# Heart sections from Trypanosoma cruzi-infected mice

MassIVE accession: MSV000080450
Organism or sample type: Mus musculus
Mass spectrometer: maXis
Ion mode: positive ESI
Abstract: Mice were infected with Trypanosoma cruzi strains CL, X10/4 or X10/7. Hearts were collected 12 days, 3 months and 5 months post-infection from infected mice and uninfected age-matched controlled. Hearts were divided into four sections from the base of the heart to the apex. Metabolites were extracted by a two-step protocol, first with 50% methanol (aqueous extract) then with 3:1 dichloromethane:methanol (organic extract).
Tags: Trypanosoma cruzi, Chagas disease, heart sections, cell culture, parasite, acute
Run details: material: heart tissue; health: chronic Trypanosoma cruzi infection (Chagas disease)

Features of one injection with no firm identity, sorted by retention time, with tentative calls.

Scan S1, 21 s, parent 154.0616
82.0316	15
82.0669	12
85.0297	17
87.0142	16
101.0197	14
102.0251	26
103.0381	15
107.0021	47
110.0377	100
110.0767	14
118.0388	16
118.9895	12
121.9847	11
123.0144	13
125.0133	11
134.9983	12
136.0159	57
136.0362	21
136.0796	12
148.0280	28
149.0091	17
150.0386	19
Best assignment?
Best ion formula, uncertain: C6H8N3O2+. A better scan would help confirm this. Much of the strong signal is not assigned to this ion.

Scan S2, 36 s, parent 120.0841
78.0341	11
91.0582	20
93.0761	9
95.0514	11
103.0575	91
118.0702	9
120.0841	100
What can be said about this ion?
Precursor loses NH3 to 103.0575. Ranked ion formulas (unconfirmed): C5H14NS+ (score 0.79, explains 64%). If right, neutral C5H13NS, [M+H]+. Under C5H14NS+: fragment formulas: 103.0575 C5H11S+, 91.0582 C4H11S+.

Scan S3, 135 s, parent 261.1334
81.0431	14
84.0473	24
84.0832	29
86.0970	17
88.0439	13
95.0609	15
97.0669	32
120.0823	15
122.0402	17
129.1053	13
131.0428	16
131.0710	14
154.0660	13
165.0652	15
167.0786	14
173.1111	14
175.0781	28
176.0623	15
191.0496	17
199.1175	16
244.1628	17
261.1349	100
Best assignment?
By mass alone: 95.0609 C5H7N2+, 86.0970 C5H12N+. Possible markers: 86.0970 (leucine or isoleucine immonium).

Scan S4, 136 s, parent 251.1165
79.0555	8	C6H7+
94.0442	8
110.0361	8
111.0346	5
119.0365	19
136.0651	68
137.0488	100
162.1336	4
175.0655	5
204.1381	8
251.1169	15	C11H15N4O3+ (precursor)
Identity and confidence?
Best ion formula, uncertain: C11H15N4O3+. (p = 0.73).
Ranked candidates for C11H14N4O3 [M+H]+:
- 9% Aristeromycin M, CC1CC(n2cnc3c(=O)[nH]cnc32)C(O)C1O
- 7% O=c1[nH]cnc2c1ncn2CC1CCC(CO)O1
- 84% other

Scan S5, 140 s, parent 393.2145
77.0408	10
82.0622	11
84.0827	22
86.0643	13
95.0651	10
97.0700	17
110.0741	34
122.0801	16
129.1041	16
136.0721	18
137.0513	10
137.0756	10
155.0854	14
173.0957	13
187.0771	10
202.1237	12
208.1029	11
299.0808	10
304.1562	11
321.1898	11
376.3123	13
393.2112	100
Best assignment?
By mass alone: 129.1041 C6H13N2O+, 122.0801 C4H12NO3+.

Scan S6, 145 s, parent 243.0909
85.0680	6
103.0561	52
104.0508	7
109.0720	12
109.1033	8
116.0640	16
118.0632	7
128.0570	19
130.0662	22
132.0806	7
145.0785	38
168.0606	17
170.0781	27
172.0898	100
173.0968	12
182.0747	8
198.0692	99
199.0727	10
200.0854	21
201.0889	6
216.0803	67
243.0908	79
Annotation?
[M+H]+ of C12H10N4O2, probably lumichrome, Cc1cc2nc3[nH]c(=O)[nH]c(=O)c3nc2cc1C. Much of the strong signal is not assigned to this ion.

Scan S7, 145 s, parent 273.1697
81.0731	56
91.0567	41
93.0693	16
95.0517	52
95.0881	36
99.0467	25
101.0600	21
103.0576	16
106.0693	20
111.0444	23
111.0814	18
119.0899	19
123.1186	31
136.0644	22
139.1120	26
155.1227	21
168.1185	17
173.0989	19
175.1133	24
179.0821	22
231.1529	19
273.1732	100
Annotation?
By mass alone: 123.1186 C9H15+.

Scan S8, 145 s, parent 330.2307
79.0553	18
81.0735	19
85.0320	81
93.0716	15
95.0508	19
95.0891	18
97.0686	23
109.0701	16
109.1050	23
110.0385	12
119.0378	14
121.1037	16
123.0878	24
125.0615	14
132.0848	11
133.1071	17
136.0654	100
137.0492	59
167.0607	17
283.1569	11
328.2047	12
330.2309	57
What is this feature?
Best ion formula, uncertain: C17H32NO5+. A better scan would help confirm this. Much of the strong signal is not assigned to this ion.

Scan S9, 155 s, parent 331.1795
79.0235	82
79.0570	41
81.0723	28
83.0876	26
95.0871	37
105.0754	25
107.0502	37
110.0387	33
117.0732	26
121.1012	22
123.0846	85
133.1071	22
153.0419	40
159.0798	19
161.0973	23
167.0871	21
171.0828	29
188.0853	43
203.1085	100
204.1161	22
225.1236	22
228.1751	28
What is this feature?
By mass alone: 95.0871 C7H11+.

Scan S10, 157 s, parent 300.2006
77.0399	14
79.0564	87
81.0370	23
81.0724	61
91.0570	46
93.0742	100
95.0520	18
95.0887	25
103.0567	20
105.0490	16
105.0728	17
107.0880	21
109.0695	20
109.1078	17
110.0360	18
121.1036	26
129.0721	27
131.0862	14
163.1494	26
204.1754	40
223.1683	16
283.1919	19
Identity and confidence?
Best ion formula, uncertain: C16H30NO2S+. A better scan would help confirm this. Much of the strong signal is not assigned to this ion.

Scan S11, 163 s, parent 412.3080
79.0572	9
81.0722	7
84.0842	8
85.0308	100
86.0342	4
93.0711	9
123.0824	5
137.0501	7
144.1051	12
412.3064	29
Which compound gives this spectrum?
Ion formula C23H42NO5+; adduct and structure open. A better scan would help confirm this. Much of the strong signal is not assigned to this ion.

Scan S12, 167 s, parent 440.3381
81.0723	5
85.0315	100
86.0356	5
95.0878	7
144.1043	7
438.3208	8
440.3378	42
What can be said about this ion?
Ion formula C25H46NO5+; adduct and structure open. A better scan would help confirm this. Much of the strong signal is not assigned to this ion.

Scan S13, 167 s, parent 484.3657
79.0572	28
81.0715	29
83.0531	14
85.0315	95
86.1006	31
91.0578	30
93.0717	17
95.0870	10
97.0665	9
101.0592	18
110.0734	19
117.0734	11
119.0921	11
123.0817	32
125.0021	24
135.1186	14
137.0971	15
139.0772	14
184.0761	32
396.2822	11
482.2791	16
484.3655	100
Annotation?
By mass alone: 135.1186 C10H15+, 97.0665 C6H9O+, 95.0870 C7H11+, 93.0717 C7H9+, 81.0715 C6H9+.

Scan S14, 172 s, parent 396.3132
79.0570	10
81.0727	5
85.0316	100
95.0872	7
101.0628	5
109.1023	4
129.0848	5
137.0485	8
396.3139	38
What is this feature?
Best ion formula, uncertain: C23H42NO4+. Much of the strong signal is not assigned to this ion.

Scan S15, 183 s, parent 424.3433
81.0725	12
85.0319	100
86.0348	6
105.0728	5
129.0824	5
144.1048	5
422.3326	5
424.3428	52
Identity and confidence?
Ion formula C25H46NO4+; adduct and structure open. Much of the strong signal is not assigned to this ion.

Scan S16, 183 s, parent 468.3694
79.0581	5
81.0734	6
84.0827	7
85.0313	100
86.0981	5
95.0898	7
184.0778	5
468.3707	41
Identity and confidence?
Best ion formula, uncertain: C27H50NO5+. A better scan would help confirm this. Much of the strong signal is not assigned to this ion.

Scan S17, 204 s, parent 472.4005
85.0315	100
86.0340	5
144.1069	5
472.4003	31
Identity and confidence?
Ion formula C27H54NO5+; adduct and structure open. This ion alone may not settle the call. Much of the strong signal is not assigned to this ion.

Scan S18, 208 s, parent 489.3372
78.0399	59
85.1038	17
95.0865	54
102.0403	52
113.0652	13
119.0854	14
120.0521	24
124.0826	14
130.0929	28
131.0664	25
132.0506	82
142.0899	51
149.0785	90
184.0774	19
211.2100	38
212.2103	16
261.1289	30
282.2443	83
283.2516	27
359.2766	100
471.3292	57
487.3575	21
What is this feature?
Precursor loses H2O to 471.3292. By mass alone: 95.0865 C7H11+.

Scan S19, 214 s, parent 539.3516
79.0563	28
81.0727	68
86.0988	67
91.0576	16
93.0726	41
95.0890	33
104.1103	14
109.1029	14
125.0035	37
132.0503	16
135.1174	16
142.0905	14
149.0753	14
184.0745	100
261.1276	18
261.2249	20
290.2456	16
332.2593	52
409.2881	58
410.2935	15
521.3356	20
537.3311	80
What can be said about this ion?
By mass alone: 135.1174 C10H15+, 109.1029 C8H13+.

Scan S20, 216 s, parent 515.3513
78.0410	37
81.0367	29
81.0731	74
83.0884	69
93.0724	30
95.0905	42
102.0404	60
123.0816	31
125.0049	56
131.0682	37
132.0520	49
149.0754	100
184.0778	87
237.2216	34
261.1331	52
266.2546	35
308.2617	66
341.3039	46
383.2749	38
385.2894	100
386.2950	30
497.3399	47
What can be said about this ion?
Precursor loses H2O to 497.3399.

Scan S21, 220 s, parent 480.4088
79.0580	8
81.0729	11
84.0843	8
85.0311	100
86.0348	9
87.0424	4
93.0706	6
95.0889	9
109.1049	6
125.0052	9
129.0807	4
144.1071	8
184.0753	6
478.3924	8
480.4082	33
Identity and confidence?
Ion formula C29H54NO4+; adduct and structure open. Much of the strong signal is not assigned to this ion.

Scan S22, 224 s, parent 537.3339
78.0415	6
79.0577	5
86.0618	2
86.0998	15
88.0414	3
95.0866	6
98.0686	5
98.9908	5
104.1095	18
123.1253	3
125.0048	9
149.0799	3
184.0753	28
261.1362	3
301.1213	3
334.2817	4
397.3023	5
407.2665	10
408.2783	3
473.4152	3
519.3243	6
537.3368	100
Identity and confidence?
Precursor loses H2O to 519.3243. By mass alone: 95.0866 C7H11+, 86.0618 C4H8NO+.
